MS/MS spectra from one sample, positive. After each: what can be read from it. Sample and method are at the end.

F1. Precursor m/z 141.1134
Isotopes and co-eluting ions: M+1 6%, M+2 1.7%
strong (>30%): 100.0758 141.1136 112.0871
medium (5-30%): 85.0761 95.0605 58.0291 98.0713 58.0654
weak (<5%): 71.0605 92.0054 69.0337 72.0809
Composition C6H13N4+; not identified further. Observed at 11.4 min. Collision energy 53.

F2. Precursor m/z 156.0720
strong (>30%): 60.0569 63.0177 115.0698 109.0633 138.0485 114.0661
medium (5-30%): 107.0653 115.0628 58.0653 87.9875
No confident formula. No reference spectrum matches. Observed at 11.4 min. Collision energy 53.

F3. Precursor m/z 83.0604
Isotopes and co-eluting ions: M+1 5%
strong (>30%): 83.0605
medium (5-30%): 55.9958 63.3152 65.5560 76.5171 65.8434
Composition C4H7N2+; not identified further. A better scan would help confirm this. Much of the strong signal is not assigned to this ion. Observed at 11.5 min. Collision energy 53.

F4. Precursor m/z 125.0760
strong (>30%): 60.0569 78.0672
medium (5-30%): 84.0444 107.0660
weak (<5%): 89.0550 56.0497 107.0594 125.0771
Mass differences fit H2O to 107.0660. No confident formula. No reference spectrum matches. Observed at 11.5 min. Collision energy 53.

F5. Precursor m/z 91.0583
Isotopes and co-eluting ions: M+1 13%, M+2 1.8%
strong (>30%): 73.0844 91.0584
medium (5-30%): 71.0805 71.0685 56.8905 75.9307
Composition C3H8NO2+; not identified further. The selected precursor is its M+1 isotope peak. Observed at 11.5 min. Collision energy 53.

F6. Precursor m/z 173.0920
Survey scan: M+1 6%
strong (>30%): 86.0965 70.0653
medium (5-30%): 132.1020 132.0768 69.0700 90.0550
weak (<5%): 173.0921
Likely formula C7H12N2O3 ([M+H]+, ion C7H13N2O3+). (p = 0.78). Observed at 11.5 min. Collision energy 53.
Fragment ions: 69.0700: C5H9+; 70.0653: C4H8N+; 86.0965: C5H12N+ (loss of C2HNO3); 90.0550: C3H8NO2+ (loss of C4H5NO); 173.0921: C7H13N2O3+ precursor

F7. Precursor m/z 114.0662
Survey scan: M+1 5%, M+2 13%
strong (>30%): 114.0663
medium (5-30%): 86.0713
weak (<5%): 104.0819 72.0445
[M+H]+ of C4H7N3O, probably Creatinine, CN1CC(=O)NC1=N. (p = 0.71). Observed at 11.5 min. Collision energy 53.
Fragment ions: 72.0445: C3H6NO+ (loss of CH2N2); 86.0713: C3H8N3+ (loss of CO); 114.0663: C4H8N3O+ precursor
Possible structures (probability): Creatinine, CN1CC(=O)NC1=N as [M+H]+: 0.71; Creatine, CN(CC(=O)O)C(=N)N as [M+H-H2O]+: 0.05; none of these: 0.24

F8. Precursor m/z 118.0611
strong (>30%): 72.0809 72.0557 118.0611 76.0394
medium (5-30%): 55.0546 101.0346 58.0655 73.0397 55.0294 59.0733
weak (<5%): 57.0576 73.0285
Likely formula C3H7N3O2 ([M+H]+, ion C3H8N3O2+). The spectrum may be mixed. Observed at 11.5 min. Collision energy 53.

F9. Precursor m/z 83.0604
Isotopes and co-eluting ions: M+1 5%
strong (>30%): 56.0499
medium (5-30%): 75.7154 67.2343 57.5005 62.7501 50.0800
Likely formula C4H6N2 ([M+H]+, ion C4H7N2+). A better scan would help confirm this. (p = 0.82). Observed at 11.5 min. Collision energy 53.
Fragment ions: 56.0499: C3H6N+ (loss of HCN)
Possible structures for C4H6N2 [M+H]+ (probability): Fomepizole, Cc1cn[nH]c1: 0.25; 1-Methylimidazole, Cn1ccnc1: 0.05; 4-methylimidazole, Cc1cnc[nH]1: 0.05; none of these: 0.65

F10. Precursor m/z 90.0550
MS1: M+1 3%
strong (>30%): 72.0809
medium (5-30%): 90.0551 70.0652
Composition C3H8NO2+; not identified further. Possibly formed in the source. Much of the strong signal is not assigned to this ion. Observed at 11.6 min. Collision energy 53.

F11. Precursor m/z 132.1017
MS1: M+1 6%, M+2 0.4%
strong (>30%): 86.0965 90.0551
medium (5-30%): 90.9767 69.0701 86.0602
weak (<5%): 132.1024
Tentatively Leucine, CC(C)CC(N)C(=O)O or a related isomer (C6H13NO2, [M+H]+). Likely class: Carboxylic acids and derivatives. (p = 0.55). Observed at 11.6 min. Collision energy 53.
Fragment ions: 69.0701: C5H9+ (loss of CH5NO2); 86.0602: C4H8NO+ (loss of C2H6O); 86.0965: C5H12N+ (loss of CH2O2); 90.0551: C3H8NO2+ (loss of C3H6); 132.1024: C6H14NO2+ precursor
Possible structures for C6H13NO2 [M+H]+ (probability): Leucine, CC(C)CC(N)C(=O)O: 0.55; Isoleucine, CCC(C)C(N)C(=O)O: 0.06; none of these: 0.39

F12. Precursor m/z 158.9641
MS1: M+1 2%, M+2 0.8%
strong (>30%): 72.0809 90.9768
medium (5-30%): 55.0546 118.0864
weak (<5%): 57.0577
No confident formula. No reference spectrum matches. Observed at 11.6 min. Collision energy 53.

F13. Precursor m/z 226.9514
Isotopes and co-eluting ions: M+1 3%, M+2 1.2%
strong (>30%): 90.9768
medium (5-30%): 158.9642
Probably not a sample metabolite as such: salt cluster ion, C3HO4F3Na3+. (p = 0.97). Observed at 11.6 min. Collision energy 53.

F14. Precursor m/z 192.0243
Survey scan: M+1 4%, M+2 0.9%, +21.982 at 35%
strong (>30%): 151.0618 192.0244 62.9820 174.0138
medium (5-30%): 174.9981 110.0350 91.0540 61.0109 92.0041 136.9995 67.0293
Mass differences fit NH3 to 174.9981, H2O to 174.0138, C5H7NO3 to 62.9820. Low-mass fragments fit 67.0293 C3H3N2+. No confident formula. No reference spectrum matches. Observed at 11.6 min. Collision energy 53.

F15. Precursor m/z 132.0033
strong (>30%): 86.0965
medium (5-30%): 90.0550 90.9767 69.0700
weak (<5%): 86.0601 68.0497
No confident formula. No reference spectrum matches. The spectrum may be mixed. Observed at 11.6 min. Collision energy 53.

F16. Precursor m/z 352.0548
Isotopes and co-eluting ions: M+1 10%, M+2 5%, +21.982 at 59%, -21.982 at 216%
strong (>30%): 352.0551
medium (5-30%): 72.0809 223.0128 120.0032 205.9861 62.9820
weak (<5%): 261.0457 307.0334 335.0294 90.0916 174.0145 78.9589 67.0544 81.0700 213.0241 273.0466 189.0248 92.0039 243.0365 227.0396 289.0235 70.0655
Mass differences fit NH3 to 335.0294, CH3NO to 307.0334, C5H7NO3 to 223.0128. Low-mass fragments fit 90.0916 C4H12NO+, 81.0700 C6H9+, 72.0809 C4H10N+, 70.0655 C4H8N+, 67.0544 C5H7+. No confident formula. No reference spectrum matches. Observed at 11.6 min. Collision energy 53.

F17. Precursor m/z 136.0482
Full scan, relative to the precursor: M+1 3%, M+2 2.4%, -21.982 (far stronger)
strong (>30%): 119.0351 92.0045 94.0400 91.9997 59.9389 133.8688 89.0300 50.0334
Composition C4H7N3NaO+; not identified further. Another ion of the same compound would help confirm this. Observed at 11.6 min. Collision energy 53.

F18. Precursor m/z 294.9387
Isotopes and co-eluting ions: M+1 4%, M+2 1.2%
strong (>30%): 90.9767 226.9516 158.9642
Reads as inorganic or metal-containing ion. (p = 0.80). Observed at 11.6 min. Collision energy 53.

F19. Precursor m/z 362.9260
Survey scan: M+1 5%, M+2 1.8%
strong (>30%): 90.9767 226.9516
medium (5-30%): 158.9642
Reads as inorganic or metal-containing ion. (p = 0.80). Observed at 11.6 min. Collision energy 53.

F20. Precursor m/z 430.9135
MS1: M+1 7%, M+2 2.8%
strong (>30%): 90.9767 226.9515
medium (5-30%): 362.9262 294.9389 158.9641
Reads as inorganic or metal-containing ion. (p = 0.80). Observed at 11.6 min. Collision energy 53.

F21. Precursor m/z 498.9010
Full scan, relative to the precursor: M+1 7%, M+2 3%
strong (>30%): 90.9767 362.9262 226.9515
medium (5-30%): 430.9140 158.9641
Reads as inorganic or metal-containing ion. (p = 0.80). Observed at 11.6 min. Collision energy 53.

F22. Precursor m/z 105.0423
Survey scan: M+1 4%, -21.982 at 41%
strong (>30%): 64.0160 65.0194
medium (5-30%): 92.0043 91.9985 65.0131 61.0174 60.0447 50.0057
Composition C4H6N2Na+; not identified further. Another ion of the same compound would help confirm this. Observed at 11.6 min. Collision energy 53.

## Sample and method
MS platform: Thermo Q Exactive Orbitrap
Run type: pooled QC
This injection: sample source: Quality Control; material: Duodenum; chromatography: HILIC; Merck SeQuant ZIC-HILIC (150 x 2.1 mm, 5 µm); treatment group: Quality Control
Data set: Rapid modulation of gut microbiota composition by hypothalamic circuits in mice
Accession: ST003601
